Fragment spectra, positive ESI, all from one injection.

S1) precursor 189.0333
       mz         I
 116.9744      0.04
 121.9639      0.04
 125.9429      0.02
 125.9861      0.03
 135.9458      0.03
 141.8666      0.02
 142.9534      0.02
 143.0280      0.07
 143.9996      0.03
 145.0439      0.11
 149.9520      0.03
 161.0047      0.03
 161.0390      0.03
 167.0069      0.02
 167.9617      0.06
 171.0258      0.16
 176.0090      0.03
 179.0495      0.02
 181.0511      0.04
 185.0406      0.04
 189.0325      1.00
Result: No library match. No confident formula. Precursor loses CO to 161.0390, CO2 to 145.0439, CH2O2 to 143.0280. Eluted at 0.3 min.

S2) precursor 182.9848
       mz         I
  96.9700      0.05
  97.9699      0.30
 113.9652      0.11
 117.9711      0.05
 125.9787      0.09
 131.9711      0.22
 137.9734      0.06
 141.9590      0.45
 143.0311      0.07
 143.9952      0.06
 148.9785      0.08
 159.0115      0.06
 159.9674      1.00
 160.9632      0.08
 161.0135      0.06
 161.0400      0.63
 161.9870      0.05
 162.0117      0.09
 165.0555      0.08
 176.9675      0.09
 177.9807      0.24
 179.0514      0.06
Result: Reads as inorganic or metal-containing ion. This scan alone may not settle the call. Confidence 0.78. Eluted at 0.3 min.

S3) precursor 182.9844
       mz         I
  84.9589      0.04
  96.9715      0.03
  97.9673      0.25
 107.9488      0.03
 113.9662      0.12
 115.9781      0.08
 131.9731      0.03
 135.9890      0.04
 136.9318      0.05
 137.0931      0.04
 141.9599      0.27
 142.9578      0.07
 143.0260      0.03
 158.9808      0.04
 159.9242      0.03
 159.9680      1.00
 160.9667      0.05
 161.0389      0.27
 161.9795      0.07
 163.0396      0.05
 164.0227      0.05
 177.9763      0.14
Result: Reads as inorganic or metal-containing ion. Confidence 0.80. Eluted at 0.3 min.

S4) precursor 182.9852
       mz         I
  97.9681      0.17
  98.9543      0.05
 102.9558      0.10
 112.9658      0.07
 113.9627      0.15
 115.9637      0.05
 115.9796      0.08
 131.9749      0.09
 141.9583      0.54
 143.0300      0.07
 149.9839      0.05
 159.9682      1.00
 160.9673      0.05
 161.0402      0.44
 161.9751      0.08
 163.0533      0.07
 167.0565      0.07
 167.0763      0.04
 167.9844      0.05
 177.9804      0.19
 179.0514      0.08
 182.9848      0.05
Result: Reads as inorganic or metal-containing ion. Confidence 0.80. Eluted at 0.3 min.

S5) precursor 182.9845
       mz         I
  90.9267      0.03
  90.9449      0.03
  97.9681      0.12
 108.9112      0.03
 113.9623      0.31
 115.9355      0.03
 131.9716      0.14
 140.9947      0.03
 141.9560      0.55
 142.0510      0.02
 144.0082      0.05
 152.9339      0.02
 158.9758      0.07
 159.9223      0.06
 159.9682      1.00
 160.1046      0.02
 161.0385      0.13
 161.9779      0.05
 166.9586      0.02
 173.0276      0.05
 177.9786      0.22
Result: Reads as inorganic or metal-containing ion. Confidence 0.80. Eluted at 0.5 min.

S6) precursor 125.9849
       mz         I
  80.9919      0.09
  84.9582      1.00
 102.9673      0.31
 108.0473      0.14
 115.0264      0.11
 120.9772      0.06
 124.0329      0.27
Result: Reads as calcium adduct ion (CaC3H4NO2+). Confidence 0.65. Eluted at 0.6 min.

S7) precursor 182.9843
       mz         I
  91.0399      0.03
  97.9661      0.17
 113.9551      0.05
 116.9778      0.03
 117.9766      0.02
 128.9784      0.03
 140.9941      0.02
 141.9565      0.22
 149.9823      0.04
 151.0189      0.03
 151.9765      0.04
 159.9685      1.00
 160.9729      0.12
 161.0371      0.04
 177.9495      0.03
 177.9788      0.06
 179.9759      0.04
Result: Reads as inorganic or metal-containing ion. Confidence 0.80. Eluted at 0.7 min.

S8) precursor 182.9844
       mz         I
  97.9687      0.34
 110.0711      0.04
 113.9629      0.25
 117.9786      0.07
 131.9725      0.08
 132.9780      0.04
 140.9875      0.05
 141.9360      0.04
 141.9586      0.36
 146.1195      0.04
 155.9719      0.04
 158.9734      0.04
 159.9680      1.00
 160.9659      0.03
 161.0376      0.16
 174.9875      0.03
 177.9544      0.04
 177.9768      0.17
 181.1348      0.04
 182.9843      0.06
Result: Reads as inorganic or metal-containing ion. Confidence 0.80. Eluted at 0.9 min.

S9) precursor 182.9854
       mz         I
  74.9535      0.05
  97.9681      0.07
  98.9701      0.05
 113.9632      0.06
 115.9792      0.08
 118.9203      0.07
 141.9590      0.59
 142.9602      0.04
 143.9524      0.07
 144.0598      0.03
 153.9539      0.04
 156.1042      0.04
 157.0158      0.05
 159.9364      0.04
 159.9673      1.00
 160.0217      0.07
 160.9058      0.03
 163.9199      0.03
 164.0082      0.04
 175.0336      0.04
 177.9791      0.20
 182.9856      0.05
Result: Reads as inorganic or metal-containing ion. Confidence 0.80. Eluted at 0.9 min.

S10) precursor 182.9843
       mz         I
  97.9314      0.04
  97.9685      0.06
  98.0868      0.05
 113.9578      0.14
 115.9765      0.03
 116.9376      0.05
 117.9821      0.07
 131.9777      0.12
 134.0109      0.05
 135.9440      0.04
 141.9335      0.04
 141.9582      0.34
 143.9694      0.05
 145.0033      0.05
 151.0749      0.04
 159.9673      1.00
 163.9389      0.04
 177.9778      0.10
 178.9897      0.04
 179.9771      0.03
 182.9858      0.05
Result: Reads as inorganic or metal-containing ion. Confidence 0.80. Eluted at 0.9 min.

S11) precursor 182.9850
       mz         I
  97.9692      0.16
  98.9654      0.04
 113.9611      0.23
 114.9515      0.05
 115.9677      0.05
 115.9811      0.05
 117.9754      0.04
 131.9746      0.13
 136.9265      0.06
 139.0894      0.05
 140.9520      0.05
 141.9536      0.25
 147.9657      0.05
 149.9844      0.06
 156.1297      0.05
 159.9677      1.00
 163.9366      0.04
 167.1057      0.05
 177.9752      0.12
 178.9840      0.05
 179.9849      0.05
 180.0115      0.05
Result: Reads as inorganic or metal-containing ion. Confidence 0.80. Eluted at 0.9 min.

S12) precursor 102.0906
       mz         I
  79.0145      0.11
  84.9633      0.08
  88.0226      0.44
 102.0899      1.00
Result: Ion formula probably C5H12NO+. The call may need more than this one scan. Eluted at 1.1 min.

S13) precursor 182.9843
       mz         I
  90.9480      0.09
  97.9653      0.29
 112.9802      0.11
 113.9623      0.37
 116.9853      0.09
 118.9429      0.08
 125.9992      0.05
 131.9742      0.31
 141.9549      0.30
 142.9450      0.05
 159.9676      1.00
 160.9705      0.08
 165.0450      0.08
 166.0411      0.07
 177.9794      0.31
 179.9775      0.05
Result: Reads as inorganic or metal-containing ion. Confidence 0.80. Eluted at 1.2 min.

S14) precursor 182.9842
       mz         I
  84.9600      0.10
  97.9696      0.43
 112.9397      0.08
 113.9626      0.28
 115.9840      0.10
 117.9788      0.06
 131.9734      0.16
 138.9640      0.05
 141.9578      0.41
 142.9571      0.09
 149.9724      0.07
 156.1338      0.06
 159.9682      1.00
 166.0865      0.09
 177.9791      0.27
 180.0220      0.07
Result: Reads as inorganic or metal-containing ion. Confidence 0.80. Eluted at 1.3 min.

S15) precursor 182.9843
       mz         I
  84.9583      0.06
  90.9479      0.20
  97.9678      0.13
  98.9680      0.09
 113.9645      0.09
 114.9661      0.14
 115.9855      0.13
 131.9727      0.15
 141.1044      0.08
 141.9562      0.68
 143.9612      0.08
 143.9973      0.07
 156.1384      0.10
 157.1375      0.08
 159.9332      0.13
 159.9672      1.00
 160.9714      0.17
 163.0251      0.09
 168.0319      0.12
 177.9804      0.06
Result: Reads as inorganic or metal-containing ion. Confidence 0.80. Eluted at 1.3 min.

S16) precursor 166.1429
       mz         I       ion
  84.9573      0.13
 102.9710      0.17
 124.0890      0.14
 125.9739      0.10
 143.9960      0.19
 149.0446      0.09
 149.0791      0.07
 149.1178      1.00 C7H17O3+ (NH3 lost)
 161.0012      0.07
 162.0057      0.11
 166.1399      0.10
Result: Ion C7H20NO3+, likely [M+NH4]+ of C7H16O3; structure open. This scan alone may not settle the call. Confidence 0.86. Eluted at 1.4 min.

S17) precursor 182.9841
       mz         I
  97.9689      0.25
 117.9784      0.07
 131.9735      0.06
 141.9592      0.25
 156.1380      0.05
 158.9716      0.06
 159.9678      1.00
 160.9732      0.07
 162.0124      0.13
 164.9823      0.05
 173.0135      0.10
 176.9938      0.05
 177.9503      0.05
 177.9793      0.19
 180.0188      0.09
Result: Reads as inorganic or metal-containing ion. Confidence 0.80. Eluted at 1.5 min.

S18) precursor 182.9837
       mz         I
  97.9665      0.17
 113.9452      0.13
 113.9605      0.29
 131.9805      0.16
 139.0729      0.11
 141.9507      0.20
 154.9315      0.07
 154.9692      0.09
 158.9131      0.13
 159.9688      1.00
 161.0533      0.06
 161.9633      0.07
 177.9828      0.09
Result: Reads as inorganic or metal-containing ion. Confidence 0.80. Eluted at 1.5 min.

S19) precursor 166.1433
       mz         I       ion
 117.0884      0.14
 121.0510      0.06
 131.1053      0.10 C7H15O2+ (H2O + NH3 lost)
 149.1165      1.00 C7H17O3+ (NH3 lost)
 150.1194      0.06
 166.1423      0.04 precursor
Result: Ion formula probably C7H20NO3+. Another ion of the same compound would help confirm this. Confidence 0.90. Eluted at 1.5 min.

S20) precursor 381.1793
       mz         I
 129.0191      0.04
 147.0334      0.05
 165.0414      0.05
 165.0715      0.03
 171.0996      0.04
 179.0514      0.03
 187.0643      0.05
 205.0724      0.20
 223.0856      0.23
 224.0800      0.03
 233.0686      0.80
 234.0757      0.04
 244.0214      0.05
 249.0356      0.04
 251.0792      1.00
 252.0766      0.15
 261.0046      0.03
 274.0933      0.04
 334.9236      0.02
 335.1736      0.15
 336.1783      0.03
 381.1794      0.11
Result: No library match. Candidate ion formulas, none certain: C14H29N4O6S+, score 0.14. Precursor loses CH2O2 to 335.1736. Eluted at 1.6 min.

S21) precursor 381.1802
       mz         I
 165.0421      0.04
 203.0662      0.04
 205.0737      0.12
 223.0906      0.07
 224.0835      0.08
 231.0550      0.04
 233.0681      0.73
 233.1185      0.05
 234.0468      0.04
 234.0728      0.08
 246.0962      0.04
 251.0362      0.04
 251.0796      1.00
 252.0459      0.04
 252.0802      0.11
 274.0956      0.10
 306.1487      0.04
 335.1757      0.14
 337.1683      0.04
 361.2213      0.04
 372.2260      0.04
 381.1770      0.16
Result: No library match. Candidate ion formulas, none certain: C14H29N4O6S+, score 0.12. Precursor loses CH2O2 to 335.1757. Eluted at 1.6 min.

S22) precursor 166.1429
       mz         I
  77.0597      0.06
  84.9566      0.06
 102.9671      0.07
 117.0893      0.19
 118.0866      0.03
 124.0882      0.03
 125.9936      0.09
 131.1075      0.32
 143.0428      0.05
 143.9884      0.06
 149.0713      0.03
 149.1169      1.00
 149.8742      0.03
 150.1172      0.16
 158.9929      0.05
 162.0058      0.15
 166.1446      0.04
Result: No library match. No confident formula. Precursor loses NH3 to 149.1169. By mass alone: 149.1169 C7H17O3+, 77.0597 C3H9O2+. Eluted at 1.7 min.

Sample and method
Organism or sample type: Homo sapiens
Instrument: maXis
Clinical group: cystic fibrosis
Material: sputum
Method: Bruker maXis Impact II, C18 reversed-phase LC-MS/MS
Extract: ethyl acetate and methanol
Study: Longitudinal CF Sputum Samples
